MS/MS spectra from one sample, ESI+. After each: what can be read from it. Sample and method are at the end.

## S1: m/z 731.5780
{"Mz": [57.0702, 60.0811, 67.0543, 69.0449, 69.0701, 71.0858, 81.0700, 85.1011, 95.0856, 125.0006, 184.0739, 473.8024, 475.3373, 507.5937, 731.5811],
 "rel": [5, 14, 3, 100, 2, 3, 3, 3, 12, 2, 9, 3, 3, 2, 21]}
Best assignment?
Tentative composition C41H81NO7P+. What was isolated is the M+1 isotope of that ion. It comes off at 305 s.

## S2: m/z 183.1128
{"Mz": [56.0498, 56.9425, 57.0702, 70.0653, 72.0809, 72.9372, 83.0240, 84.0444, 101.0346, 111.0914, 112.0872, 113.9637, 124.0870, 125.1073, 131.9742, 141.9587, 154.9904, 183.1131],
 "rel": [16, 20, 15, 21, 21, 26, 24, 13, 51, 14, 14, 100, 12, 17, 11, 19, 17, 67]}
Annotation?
Tentative composition C9H15N2O2+. This ion alone may not settle the call. It comes off at 310 s.

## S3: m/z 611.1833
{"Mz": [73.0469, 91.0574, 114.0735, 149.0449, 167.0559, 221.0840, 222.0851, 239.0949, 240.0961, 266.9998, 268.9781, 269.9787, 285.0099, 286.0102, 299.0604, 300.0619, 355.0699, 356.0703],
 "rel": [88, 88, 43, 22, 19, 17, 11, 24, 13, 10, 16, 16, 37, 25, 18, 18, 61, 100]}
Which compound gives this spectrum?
Reads as siloxane background ion. It comes off at 312 s.

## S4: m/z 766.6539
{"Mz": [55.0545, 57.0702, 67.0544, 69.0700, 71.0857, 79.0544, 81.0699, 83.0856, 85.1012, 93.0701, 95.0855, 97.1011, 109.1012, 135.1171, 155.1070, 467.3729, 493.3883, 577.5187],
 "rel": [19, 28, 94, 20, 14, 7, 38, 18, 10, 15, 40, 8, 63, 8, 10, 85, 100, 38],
 "label": ["C4H7+", "C4H9+", "C5H7+", "C5H9+", "C5H11+", "C6H7+", "C6H9+", "C6H11+", "C6H13+", "C7H9+", "C7H11+", "C7H13+", "C8H13+", "C10H15+", "C9H15O2+", "C28H51O5+", "C30H53O5+", "C37H69O4+"]}
Identity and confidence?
Tentative composition C46H88NO7+. It comes off at 316 s.

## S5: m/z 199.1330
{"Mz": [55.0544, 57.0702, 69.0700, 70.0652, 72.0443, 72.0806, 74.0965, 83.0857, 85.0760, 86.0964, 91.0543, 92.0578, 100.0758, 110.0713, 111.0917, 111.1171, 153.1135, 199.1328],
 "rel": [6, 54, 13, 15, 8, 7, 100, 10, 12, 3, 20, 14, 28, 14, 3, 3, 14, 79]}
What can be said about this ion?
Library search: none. No confident formula. Low-mass fragments fit 83.0857 C6H11+, 74.0965 C4H12N+, 69.0700 C5H9+, 57.0702 C4H9+, 55.0544 C4H7+. It comes off at 318 s.

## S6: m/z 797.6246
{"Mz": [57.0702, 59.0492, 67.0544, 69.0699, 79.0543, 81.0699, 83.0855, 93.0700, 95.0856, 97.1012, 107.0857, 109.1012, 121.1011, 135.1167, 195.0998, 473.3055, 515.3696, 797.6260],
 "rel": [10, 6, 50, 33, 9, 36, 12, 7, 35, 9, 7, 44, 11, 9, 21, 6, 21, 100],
 "label": ["C4H9+", "C3H7O+", "C5H7+", "C5H9+", "C6H7+", "C6H9+", "C6H11+", "C7H9+", "C7H11+", "C7H13+", "C8H11+", "C8H13+", "C9H13+", "C10H15+", "C9H16NaO3+", "", "C30H52NaO5+", "precursor"]}
Annotation?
Tentative composition C48H86NaO7+. Class: Glycerolipids. It comes off at 318 s.

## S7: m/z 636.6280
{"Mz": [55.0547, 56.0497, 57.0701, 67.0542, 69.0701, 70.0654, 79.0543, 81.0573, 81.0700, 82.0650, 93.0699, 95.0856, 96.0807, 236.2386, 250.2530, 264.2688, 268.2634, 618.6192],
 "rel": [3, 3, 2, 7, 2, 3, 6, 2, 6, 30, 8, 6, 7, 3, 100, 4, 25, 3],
 "label": ["", "", "", "C5H7+", "", "", "C6H7+", "", "C6H9+", "C5H8N+", "C7H9+", "C7H11+", "C6H10N+", "", "C17H32N+", "", "C17H34NO+", ""]}
Annotation?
Ion C41H82NO3+, likely [M+H]+ of C41H81NO3; structure open. It comes off at 329 s.

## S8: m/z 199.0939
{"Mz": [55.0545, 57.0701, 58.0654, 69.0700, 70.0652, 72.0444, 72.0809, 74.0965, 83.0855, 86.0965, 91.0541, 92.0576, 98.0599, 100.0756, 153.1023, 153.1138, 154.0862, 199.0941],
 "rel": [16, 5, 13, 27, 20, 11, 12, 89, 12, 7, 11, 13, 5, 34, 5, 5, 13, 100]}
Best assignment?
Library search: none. No confident formula. Low-mass fragments fit 154.0862 C8H12NO2+, 153.1023 C8H13N2O+, 83.0855 C6H11+, 70.0652 C4H8N+, 69.0700 C5H9+, 58.0654 C3H8N+, 57.0701 C4H9+, 55.0545 C4H7+. It comes off at 339 s.

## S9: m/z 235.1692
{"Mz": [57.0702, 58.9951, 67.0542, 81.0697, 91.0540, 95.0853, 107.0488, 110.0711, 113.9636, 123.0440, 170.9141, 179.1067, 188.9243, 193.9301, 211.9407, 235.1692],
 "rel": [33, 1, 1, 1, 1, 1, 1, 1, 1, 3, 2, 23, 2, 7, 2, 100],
 "label": ["C4H9+", "", "", "", "", "C7H11+", "", "", "", "C7H7O2+", "", "C11H15O2+ (C4H8 lost)", "", "", "", "precursor"]}
What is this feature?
Ion C15H23O2+, likely [M+H]+ of C15H22O2; structure open. It comes off at 351 s.
Chance of each structure for C15H22O2 [M+H]+: 3,5-Ditert-butyl-4-hydroxybenzaldehyde, CC(C)(C)c1cc(C=O)cc(C(C)(C)C)c1O 10% | 3,5-Di-tert-butylsalicylaldehyde, CC(C)(C)c1cc(C=O)c(O)c(C(C)(C)C)c1 10% | 3,5-Di-tert-butylbenzoic acid, CC(C)(C)c1cc(C(=O)O)cc(C(C)(C)C)c1 4% | none of these 76%

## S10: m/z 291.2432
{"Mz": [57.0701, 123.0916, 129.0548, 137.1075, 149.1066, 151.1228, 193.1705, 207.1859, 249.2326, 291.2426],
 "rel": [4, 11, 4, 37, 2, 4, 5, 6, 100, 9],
 "label": ["C4H9+", "C7H11N2+", "", "C8H13N2+", "", "C9H15N2+", "C12H21N2+ (C6H10O lost)", "C13H23N2+ (C5H8O lost)", "C16H29N2+ (C2H2O lost)", "precursor"]}
Best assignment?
Tentative composition C18H31N2O+. It comes off at 351 s.

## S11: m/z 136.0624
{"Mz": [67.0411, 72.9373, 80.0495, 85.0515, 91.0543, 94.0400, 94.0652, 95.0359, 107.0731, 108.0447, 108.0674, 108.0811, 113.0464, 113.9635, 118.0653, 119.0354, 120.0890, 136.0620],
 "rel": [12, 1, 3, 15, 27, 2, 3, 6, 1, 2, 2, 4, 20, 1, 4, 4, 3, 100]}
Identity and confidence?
Tentative composition C5H6N5+. It comes off at 365 s.

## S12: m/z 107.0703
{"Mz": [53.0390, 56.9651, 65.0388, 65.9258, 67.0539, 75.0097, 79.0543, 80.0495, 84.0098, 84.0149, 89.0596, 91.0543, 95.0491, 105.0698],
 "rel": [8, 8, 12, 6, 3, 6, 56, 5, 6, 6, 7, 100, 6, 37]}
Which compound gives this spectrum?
Tentative composition C4H11O3+. The call may need more than this one scan. It comes off at 370 s.

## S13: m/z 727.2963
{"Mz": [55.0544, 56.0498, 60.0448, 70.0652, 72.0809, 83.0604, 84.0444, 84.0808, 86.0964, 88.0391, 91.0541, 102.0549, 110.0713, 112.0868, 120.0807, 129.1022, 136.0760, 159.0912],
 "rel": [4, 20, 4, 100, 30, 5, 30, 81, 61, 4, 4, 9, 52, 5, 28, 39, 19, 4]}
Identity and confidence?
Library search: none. No confident formula. Low-mass fragments fit 136.0760 C8H10NO+, 129.1022 C6H13N2O+, 120.0807 C8H10N+, 112.0868 C5H10N3+, 110.0713 C5H8N3+, 102.0549 C4H8NO2+, 86.0964 C5H12N+, 84.0808 C5H10N+, 84.0444 C4H6NO+, 83.0604 C4H7N2+, 72.0809 C4H10N+, 70.0652 C4H8N+, 56.0498 C3H6N+. It comes off at 372 s.

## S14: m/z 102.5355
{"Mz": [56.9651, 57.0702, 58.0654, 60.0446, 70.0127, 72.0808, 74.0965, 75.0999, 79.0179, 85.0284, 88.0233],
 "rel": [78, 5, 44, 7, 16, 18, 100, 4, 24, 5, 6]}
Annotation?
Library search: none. No confident formula. It comes off at 373 s.

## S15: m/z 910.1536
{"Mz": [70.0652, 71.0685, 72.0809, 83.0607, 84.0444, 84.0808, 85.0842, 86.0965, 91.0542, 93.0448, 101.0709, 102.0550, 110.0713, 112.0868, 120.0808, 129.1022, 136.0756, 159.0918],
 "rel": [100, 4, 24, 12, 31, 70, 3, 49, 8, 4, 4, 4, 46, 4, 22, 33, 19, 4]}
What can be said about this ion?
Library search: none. No confident formula. Low-mass fragments fit 136.0756 C8H10NO+, 129.1022 C6H13N2O+, 120.0808 C8H10N+, 110.0713 C5H8N3+, 91.0542 C7H7+, 86.0965 C5H12N+, 84.0808 C5H10N+, 84.0444 C4H6NO+, 83.0607 C4H7N2+, 72.0809 C4H10N+, 70.0652 C4H8N+. It comes off at 374 s.

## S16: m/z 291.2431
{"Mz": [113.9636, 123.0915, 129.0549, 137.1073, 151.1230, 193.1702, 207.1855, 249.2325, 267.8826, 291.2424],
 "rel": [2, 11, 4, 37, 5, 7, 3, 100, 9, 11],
 "label": ["", "C7H11N2+", "", "C8H13N2+", "C9H15N2+", "C12H21N2+ (C6H10O lost)", "", "C16H29N2+ (C2H2O lost)", "", "precursor"]}
Annotation?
Tentative composition C18H31N2O+. It comes off at 376 s.

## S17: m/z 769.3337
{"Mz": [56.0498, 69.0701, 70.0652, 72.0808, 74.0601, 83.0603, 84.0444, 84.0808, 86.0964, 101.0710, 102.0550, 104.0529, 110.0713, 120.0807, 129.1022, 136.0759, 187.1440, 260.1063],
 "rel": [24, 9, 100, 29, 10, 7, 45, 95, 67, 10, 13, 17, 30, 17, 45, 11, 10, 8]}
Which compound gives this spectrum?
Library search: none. No confident formula. Low-mass fragments fit 136.0759 C8H10NO+, 129.1022 C6H13N2O+, 120.0807 C8H10N+, 110.0713 C5H8N3+, 102.0550 C4H8NO2+, 101.0710 C4H9N2O+, 86.0964 C5H12N+, 84.0808 C5H10N+, 84.0444 C4H6NO+, 83.0603 C4H7N2+, 74.0601 C3H8NO+, 72.0808 C4H10N+, 70.0652 C4H8N+, 69.0701 C5H9+, 56.0498 C3H6N+. It comes off at 379 s.

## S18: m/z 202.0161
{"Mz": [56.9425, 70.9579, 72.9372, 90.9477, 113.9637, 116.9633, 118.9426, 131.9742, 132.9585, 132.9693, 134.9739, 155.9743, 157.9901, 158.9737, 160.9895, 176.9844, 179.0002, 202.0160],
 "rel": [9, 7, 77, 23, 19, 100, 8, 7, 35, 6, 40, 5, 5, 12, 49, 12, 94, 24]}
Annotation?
Reads as inorganic or metal-containing ion. It comes off at 380 s.

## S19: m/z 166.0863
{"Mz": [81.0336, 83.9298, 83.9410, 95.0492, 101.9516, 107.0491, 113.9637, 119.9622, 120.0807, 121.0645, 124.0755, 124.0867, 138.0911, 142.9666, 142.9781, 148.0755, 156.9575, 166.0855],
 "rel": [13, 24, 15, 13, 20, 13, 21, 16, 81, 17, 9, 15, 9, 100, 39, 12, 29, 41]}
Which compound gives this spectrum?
Ion C9H12NO2+, likely [M+H]+ of C9H11NO2; structure open. It comes off at 387 s.

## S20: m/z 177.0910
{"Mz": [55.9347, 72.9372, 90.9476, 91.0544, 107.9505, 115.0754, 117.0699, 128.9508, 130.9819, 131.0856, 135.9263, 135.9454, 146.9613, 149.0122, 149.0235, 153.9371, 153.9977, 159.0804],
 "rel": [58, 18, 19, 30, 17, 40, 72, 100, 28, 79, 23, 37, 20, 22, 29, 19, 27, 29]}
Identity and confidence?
Ion C11H13O2+, likely [M+H]+ of C11H12O2; structure open. It comes off at 391 s.

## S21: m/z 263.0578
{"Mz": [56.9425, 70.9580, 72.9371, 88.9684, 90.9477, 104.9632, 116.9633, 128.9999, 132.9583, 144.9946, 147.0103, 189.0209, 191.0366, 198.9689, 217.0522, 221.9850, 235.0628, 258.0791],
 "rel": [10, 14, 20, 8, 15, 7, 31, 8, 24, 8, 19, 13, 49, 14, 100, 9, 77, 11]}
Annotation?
Likely iron adduct ion: FeC9H19O5+. It comes off at 394 s.

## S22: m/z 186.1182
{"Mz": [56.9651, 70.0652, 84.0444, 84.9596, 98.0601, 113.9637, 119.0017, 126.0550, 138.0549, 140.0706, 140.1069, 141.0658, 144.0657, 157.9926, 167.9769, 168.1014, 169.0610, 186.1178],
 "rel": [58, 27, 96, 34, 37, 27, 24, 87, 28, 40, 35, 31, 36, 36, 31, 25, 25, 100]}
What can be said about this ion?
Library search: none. No confident formula. It comes off at 396 s.

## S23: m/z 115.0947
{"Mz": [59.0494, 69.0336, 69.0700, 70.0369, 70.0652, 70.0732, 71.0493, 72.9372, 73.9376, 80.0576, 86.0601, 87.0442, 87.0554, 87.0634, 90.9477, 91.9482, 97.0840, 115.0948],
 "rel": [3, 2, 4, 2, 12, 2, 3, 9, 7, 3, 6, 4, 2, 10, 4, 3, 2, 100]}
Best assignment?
Ion formula C6H12NO+; adduct and structure open. What was isolated is the M+1 isotope of that ion. It comes off at 399 s.

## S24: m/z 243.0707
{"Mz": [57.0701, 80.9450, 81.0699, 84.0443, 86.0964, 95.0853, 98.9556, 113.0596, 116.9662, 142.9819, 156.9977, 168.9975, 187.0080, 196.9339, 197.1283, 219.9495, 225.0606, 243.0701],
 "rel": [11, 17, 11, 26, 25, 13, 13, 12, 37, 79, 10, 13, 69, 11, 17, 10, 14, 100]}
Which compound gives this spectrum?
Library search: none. No confident formula. Losses from the precursor: H2O to 225.0606, C4H8 to 187.0080. Low-mass fragments fit 84.0443 C4H6NO+, 57.0701 C4H9+. It comes off at 413 s.

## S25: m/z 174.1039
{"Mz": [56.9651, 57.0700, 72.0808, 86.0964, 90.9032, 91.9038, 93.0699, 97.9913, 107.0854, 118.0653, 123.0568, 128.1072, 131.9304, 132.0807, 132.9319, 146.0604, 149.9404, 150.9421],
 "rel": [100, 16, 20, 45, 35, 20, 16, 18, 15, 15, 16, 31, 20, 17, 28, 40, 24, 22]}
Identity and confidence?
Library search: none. No confident formula. Low-mass fragments fit 132.0807 C9H10N+, 118.0653 C8H8N+, 107.0854 C8H11+, 93.0699 C7H9+, 86.0964 C5H12N+, 72.0808 C4H10N+, 57.0700 C4H9+. It comes off at 422 s.

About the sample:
Mass spectrometer: Q Exactive
Study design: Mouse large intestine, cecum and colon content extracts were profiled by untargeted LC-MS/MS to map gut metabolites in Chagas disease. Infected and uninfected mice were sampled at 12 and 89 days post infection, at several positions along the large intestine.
This injection: run type: blank; method: reverse phase C8, positive ESI, Q Exactive Plus, ddMS2
Data set: Mice GIMap Large-Intestine Positive
